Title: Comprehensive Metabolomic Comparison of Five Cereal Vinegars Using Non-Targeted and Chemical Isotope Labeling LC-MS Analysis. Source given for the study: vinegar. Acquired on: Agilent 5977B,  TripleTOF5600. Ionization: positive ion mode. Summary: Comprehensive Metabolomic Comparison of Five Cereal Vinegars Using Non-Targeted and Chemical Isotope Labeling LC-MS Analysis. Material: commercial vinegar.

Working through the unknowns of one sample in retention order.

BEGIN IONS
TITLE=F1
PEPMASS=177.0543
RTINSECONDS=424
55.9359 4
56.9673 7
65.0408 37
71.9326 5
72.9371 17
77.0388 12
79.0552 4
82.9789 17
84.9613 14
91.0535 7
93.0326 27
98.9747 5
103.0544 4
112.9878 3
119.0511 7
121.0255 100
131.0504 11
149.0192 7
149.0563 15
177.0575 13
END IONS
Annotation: Composition C10H9O3+; not identified further. Another ion of the same compound would help confirm this. Some main peaks are unassigned, so the spectrum may be mixed.

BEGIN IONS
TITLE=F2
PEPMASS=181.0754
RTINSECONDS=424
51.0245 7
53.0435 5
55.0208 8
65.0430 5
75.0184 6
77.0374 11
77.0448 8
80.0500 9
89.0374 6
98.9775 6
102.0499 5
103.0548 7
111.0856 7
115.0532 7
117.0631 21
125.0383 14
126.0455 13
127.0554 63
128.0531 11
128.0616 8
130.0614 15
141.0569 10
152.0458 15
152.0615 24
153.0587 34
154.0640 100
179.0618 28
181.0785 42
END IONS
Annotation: Composition C12H9N2+; not identified further. This scan alone may not settle the call.

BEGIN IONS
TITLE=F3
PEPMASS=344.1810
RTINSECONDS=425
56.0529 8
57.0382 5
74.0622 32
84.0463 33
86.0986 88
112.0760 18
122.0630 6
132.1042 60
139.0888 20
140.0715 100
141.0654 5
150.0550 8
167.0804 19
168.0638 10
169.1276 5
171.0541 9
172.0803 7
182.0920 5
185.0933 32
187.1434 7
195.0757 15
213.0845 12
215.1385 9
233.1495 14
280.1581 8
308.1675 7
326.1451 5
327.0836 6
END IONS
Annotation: Composition C15H26N3O6+; not identified further. Some main peaks are unassigned, so the spectrum may be mixed.

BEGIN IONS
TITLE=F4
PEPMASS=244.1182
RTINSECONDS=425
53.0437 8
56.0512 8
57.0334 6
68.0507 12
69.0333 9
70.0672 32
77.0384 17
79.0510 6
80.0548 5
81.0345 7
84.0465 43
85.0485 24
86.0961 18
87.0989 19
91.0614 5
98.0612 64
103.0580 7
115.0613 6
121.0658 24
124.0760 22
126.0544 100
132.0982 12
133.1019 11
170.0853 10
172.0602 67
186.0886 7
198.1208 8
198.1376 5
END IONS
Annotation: Mass differences fit C6H10O4 to 98.0612. Small ions: 121.0658 C8H9O+, 98.0612 C5H8NO+, 86.0961 C5H12N+, 81.0345 C5H5O+, 77.0384 C6H5+, 68.0507 C4H6N+, 57.0334 C3H5O+. Often a marker: 86.0961 (leucine or isoleucine immonium); isomers are possible. Ranked ion formulas (unconfirmed): C11H18NO5+ (61% of fragment height). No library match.

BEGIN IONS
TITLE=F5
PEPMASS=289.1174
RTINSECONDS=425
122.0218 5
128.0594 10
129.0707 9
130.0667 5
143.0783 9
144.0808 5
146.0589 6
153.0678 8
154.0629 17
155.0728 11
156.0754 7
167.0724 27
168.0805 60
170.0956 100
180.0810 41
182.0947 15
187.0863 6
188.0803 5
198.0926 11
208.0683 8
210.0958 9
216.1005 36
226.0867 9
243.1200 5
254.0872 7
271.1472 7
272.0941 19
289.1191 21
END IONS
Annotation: [M+H]+ of C15H16N2O4; a weak lead is O=C(O)CCC1NC(C(=O)O)Cc2c1[nH]c1ccccc21 or something close to it. Class: Harmala alkaloids. (p = 0.51).
Structure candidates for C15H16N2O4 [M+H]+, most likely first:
O=C(O)CCC1NC(C(=O)O)Cc2c1[nH]c1ccccc21: 0.37
O=C(O)CCC1(C(=O)O)NCCc2c1[nH]c1ccccc21: 0.07
none of these: 0.56
Annotated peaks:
289.1191 C15H17N2O4+ precursor
272.0941 C15H14NO4+ (loss of NH3)
226.0867 C14H12NO2+ (loss of CH5NO2)
198.0926 C13H12NO+ (loss of C2H5NO3)
187.0863 C11H11N2O+
182.0947 C10H14O3+•
180.0810 C13H10N+
170.0956 C12H12N+
168.0805 C12H10N+
167.0724 C12H9N+•
155.0728 C11H9N+•
154.0629 C8H10O3+•
144.0808 C10H10N+
129.0707 C10H9+

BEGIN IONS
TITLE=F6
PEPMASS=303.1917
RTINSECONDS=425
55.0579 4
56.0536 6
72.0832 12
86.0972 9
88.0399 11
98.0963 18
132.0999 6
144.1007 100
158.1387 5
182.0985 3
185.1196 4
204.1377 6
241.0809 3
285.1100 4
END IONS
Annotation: Small ions: 98.0963 C6H12N+, 88.0399 C3H6NO2+, 86.0972 C5H12N+. No confident formula. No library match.

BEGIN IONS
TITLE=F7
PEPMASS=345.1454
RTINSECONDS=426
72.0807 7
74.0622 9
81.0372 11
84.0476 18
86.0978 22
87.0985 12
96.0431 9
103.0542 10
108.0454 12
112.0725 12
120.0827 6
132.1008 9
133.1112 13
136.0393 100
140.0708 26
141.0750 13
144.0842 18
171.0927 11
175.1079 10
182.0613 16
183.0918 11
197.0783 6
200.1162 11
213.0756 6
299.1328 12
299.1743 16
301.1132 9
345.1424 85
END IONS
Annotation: Small ions: 108.0454 C6H6NO+, 103.0542 C8H7+, 72.0807 C4H10N+. No confident formula. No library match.

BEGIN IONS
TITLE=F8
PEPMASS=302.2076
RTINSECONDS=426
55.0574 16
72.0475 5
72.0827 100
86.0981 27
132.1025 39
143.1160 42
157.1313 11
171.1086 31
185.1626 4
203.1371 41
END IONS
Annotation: Tentative composition C14H28N3O4+. This spectrum alone may not be enough to confirm it. Some main peaks are unassigned, so the spectrum may be mixed.

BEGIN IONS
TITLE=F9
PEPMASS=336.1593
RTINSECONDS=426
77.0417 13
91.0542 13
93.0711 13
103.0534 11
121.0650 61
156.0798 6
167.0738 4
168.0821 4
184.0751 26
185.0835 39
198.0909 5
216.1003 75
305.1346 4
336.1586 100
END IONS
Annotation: Small ions: 93.0711 C7H9+, 91.0542 C7H7+. Often a marker: 91.0542 (benzyl or tropylium); isomers are possible. No confident formula. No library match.

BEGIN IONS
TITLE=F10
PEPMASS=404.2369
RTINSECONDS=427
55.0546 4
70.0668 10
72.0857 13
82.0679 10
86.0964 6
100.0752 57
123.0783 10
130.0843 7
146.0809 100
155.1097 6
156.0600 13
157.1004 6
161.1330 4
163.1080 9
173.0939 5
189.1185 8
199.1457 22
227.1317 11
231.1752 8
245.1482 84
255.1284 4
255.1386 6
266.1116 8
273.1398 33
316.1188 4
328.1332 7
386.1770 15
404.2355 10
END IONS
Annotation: Small ions: 146.0809 C6H12NO3+, 86.0964 C5H12N+. No confident formula. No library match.

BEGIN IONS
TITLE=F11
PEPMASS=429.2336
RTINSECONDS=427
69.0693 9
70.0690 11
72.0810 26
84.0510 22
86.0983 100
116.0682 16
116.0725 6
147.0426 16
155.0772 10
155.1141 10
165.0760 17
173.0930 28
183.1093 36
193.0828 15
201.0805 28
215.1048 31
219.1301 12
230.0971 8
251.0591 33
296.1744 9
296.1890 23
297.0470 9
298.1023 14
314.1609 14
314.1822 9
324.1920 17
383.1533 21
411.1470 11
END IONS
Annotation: Small ions: 72.0810 C4H10N+, 69.0693 C5H9+. No confident formula. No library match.

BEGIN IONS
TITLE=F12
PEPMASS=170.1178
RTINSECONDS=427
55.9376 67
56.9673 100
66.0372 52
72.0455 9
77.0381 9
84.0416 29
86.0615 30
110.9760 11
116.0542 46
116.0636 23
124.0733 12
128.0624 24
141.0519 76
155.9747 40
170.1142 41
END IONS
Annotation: Tentative composition C9H16NO2+.

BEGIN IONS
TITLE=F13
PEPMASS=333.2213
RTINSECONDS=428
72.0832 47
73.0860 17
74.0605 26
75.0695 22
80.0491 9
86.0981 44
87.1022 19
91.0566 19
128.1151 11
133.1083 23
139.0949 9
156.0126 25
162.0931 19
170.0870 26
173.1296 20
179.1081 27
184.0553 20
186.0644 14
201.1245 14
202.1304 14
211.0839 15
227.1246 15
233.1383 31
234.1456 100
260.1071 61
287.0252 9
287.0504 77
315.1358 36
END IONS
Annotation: Small ions: 80.0491 C5H6N+, 74.0605 C3H8NO+. No confident formula. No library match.

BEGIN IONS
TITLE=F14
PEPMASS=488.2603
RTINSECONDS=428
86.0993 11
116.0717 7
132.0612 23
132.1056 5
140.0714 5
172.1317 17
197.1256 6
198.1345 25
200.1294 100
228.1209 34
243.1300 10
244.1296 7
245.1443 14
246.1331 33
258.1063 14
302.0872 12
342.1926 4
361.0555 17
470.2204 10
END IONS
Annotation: Small ions: 140.0714 C7H10NO2+, 116.0717 C5H10NO2+. No confident formula. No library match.

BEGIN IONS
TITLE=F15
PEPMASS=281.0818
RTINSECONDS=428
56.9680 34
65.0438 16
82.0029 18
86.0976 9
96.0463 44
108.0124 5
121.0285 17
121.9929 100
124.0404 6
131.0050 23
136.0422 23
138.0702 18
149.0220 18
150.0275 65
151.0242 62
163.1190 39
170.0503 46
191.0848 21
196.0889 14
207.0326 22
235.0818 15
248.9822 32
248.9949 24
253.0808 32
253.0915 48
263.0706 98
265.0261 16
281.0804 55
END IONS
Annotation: Small ions: 124.0404 C6H6NO2+, 86.0976 C5H12N+. No confident formula. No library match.
